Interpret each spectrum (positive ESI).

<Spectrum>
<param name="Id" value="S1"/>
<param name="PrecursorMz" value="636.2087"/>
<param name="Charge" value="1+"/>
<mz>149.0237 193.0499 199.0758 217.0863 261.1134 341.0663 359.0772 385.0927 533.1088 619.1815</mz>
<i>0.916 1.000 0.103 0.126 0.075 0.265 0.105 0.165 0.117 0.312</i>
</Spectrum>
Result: Assigned ions: 193.0499 C10H9O4+, 149.0237 C8H5O3+. Likely formula C33H30O12 ([M+NH4]+, ion C33H34NO12+). (p = 0.87). It comes off at 693 s.

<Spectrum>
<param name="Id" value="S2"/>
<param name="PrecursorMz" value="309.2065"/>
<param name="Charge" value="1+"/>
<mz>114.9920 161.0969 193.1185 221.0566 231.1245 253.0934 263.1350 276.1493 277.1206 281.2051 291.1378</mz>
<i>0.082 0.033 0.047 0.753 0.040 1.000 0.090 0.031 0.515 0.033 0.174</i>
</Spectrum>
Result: Composition C18H29O4+; not identified further. This scan alone may not settle the call. Much of the strong signal is not assigned to this ion. It comes off at 698 s.

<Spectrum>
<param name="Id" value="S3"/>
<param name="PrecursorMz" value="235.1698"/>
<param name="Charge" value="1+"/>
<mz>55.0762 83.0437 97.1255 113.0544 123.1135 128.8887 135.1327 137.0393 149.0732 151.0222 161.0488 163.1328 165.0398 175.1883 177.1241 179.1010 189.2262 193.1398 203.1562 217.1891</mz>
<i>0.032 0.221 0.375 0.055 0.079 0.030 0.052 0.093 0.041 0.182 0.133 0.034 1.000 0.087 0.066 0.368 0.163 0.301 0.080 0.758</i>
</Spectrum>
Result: Composition C15H23O2+; not identified further. This scan alone may not settle the call. Much of the strong signal is not assigned to this ion. It comes off at 700 s.

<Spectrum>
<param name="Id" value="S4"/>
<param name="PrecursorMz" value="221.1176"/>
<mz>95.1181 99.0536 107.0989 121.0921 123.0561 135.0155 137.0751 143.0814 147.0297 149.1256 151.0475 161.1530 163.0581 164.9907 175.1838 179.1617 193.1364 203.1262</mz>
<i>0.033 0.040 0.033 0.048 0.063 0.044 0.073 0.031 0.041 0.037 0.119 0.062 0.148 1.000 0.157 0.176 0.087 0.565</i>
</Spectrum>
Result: Composition C13H17O3+; not identified further. This scan alone may not settle the call. Much of the strong signal is not assigned to this ion. It comes off at 707 s.

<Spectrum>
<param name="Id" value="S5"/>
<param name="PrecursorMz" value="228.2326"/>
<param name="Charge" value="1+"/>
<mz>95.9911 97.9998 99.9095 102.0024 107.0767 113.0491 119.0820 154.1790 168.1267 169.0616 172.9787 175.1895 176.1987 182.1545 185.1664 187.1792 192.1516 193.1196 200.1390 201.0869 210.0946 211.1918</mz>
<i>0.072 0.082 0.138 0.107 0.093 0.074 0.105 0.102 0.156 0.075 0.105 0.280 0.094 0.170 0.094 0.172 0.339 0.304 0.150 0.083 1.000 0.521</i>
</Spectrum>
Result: Ion formula probably C14H30NO+. Much of the strong signal is not assigned to this ion. It comes off at 711 s.

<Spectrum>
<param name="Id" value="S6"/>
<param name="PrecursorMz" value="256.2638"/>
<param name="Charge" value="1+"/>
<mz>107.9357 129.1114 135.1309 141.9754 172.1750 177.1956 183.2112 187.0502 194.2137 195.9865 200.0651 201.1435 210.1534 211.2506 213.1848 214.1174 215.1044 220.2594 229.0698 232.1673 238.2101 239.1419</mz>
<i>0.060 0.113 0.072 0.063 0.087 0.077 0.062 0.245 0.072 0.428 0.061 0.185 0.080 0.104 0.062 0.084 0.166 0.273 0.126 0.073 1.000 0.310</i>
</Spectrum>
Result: Ion formula probably C16H34NO+. Much of the strong signal is not assigned to this ion. It comes off at 713 s.

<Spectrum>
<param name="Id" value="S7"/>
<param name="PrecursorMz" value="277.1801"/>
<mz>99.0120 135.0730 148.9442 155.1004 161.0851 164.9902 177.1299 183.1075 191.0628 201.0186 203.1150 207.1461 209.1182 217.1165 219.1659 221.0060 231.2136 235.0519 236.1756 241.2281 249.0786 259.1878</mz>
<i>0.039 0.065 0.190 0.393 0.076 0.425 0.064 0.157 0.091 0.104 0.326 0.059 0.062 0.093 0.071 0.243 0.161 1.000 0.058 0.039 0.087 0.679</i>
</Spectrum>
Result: Composition C17H25O3+; not identified further. This scan alone may not settle the call. Much of the strong signal is not assigned to this ion. It comes off at 718 s.

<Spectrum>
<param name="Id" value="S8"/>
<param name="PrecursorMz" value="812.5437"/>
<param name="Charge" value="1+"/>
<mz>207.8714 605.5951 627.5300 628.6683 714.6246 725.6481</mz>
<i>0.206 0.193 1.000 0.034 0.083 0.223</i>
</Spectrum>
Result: Ion formula probably C44H79NO10P+. (p = 0.76). It comes off at 721 s.

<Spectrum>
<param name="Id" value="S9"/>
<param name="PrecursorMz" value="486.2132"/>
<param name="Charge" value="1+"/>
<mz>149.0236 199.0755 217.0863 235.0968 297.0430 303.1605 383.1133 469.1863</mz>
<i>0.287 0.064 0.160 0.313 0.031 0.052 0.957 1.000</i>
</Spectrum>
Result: Likely formula C26H28O8 ([M+NH4]+, ion C26H32NO8+). (p = 0.79). It comes off at 723 s.
Structure candidates for C26H28O8 [M+NH4]+, most likely first: 0.23 CC1(C)COC(=O)c2ccc(cc2)C(=O)OCC(C)(C)COC(=O)c2ccc(cc2)C(=O)OC1 | 0.20 CC1(C)COC(=O)c2cccc(c2)C(=O)OCC(C)(C)COC(=O)c2cccc(c2)C(=O)OC1 | 0.17 CC1(C)COC(=O)c2ccccc2C(=O)OCC(C)(C)COC(=O)c2ccccc2C(=O)OC1 | 0.04 O=C1OCCCCCOC(=O)c2ccc(cc2)C(=O)OCCCCCOC(=O)c2ccc1cc2 | 0.36 other

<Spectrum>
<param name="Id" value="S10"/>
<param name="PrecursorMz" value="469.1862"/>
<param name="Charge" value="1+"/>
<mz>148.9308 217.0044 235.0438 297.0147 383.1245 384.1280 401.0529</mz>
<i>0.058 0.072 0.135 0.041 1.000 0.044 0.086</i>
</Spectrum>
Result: Ion formula probably C26H29O8+. This ion alone may not settle the call. It comes off at 726 s.

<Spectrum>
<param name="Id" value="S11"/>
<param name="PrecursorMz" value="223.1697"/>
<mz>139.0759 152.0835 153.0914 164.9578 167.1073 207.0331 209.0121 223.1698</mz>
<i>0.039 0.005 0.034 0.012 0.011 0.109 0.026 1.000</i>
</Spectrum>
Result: Likely siloxane background ion. (p = 0.95). It comes off at 726 s.

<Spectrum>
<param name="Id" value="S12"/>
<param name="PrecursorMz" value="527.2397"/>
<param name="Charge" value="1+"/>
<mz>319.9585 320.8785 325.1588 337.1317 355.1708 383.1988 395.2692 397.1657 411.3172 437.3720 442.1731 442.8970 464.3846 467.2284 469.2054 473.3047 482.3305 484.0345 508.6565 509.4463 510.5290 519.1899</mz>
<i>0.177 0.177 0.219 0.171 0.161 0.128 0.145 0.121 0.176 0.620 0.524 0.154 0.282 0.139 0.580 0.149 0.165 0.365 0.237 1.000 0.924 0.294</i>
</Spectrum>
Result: Ion formula probably C28H35N2O8+. This ion alone may not settle the call. Much of the strong signal is not assigned to this ion. It comes off at 730 s.

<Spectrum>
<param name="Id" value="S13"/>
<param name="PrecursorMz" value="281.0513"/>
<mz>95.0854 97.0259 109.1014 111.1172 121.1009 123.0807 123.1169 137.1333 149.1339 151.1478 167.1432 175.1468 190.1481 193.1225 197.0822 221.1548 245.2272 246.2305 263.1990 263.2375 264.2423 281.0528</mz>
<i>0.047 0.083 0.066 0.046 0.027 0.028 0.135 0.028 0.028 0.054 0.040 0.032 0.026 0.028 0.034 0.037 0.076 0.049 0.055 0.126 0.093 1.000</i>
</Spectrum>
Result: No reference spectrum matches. No formula scored well. It comes off at 739 s.

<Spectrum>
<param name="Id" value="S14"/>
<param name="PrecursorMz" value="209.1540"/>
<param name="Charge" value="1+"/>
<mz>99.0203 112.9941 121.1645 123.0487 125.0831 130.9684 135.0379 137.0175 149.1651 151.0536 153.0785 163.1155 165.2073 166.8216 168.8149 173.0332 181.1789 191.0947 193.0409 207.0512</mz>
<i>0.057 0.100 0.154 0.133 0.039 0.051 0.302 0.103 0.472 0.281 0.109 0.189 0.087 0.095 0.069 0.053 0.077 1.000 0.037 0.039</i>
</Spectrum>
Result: Ion formula probably C13H21O2+. This scan alone may not settle the call. Much of the strong signal is not assigned to this ion. It comes off at 742 s.

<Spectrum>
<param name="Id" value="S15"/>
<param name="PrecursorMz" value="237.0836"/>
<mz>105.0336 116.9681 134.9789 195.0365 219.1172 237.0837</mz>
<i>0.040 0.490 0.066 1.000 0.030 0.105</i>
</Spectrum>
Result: Likely calcium adduct ion: CaC8H21O3S+. (p = 0.93). It comes off at 742 s.

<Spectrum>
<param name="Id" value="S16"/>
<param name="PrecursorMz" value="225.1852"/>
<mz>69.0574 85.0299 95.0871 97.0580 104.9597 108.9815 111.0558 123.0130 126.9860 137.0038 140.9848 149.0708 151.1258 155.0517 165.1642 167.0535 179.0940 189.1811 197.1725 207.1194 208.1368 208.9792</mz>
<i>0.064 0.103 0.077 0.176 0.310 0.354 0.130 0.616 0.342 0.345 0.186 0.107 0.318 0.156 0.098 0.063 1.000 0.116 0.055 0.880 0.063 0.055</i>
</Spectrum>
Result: Composition C14H25O2+; not identified further. This scan alone may not settle the call. Much of the strong signal is not assigned to this ion. It comes off at 745 s.

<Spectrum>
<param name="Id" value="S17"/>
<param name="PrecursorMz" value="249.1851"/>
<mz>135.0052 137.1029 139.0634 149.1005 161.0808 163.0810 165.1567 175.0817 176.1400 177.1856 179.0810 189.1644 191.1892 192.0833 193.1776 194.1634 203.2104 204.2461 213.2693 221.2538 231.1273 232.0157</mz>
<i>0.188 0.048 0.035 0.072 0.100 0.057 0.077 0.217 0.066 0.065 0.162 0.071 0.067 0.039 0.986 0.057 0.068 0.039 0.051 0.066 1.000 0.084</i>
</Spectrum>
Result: Ion formula probably C16H25O2+. This ion alone may not settle the call. Much of the strong signal is not assigned to this ion. It comes off at 747 s.

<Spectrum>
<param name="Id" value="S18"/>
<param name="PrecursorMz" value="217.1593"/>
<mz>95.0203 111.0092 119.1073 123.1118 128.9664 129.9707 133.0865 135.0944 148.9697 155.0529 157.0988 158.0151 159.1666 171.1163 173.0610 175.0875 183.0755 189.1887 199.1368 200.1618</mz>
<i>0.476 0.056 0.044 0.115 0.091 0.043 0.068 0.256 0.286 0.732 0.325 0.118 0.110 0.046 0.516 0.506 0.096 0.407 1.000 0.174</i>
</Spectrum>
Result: Composition C15H21O+; not identified further. This scan alone may not settle the call. Much of the strong signal is not assigned to this ion. It comes off at 749 s.

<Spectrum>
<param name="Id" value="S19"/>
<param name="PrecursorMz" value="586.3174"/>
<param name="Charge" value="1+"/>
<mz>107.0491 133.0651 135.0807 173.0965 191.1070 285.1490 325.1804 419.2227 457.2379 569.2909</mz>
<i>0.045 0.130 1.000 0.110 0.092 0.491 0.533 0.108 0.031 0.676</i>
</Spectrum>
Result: Main product ions: 569.2909 C36H41O6+, 325.1804 C21H25O3+, 135.0807 C9H11O+. Tentatively CC(C)(c1ccc(O)cc1)c1ccc(OCC(O)COc2ccc(C(C)(C)c3ccc(OCC4CO4)cc3)cc2)cc1 or a related isomer (C36H40O6, [M+NH4]+). Likely class: Benzene and substituted derivatives. (p = 0.50). It comes off at 750 s.
Structure candidates for C36H40O6 [M+NH4]+, most likely first: 0.39 CC(C)(c1ccc(O)cc1)c1ccc(OCC(O)COc2ccc(C(C)(C)c3ccc(OCC4CO4)cc3)cc2)cc1 | 0.32 CC1(C)c2ccc(cc2)OCC(O)COc2ccc(cc2)C(C)(C)c2ccc(cc2)OCC(O)COc2ccc1cc2 | 0.29 other

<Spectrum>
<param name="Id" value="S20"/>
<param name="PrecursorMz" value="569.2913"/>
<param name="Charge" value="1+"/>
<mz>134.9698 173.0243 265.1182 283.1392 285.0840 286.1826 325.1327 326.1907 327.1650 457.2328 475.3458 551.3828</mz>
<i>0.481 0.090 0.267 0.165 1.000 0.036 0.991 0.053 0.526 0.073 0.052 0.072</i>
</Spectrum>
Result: Ion formula probably C36H41O6+. This scan alone may not settle the call. Much of the strong signal is not assigned to this ion. It comes off at 754 s.

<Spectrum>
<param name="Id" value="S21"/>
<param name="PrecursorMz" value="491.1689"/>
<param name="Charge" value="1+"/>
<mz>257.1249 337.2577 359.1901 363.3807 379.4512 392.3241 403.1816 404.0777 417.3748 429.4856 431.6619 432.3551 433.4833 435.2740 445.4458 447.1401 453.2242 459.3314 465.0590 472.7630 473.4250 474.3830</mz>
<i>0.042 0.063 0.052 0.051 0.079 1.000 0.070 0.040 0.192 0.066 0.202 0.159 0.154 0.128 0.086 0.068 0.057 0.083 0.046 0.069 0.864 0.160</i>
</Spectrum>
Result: Ion formula probably C26H28NaO8+. This ion alone may not settle the call. Much of the strong signal is not assigned to this ion. It comes off at 755 s.

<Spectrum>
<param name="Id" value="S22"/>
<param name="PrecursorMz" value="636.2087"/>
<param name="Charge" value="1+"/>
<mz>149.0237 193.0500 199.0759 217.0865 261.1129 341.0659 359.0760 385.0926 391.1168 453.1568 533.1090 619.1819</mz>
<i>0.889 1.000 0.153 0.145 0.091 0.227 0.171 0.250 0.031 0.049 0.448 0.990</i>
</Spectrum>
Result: Peaks explained: 619.1819 C33H31O12+, 533.1090 C28H21O11+, 193.0500 C10H9O4+, 149.0237 C8H5O3+. Likely formula C33H30O12 ([M+NH4]+, ion C33H34NO12+). (p = 0.87). It comes off at 757 s.

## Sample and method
Source: Homo sapiens
Acquired on: LTQ Orbitrap Velos
Preparation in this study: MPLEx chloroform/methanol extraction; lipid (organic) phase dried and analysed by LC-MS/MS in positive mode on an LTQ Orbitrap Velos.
Treatment: icMERS-CoV infection
Method: lipidomics, positive mode
Time: 0 hours
Material: Calu-3 2B4 cells
Title: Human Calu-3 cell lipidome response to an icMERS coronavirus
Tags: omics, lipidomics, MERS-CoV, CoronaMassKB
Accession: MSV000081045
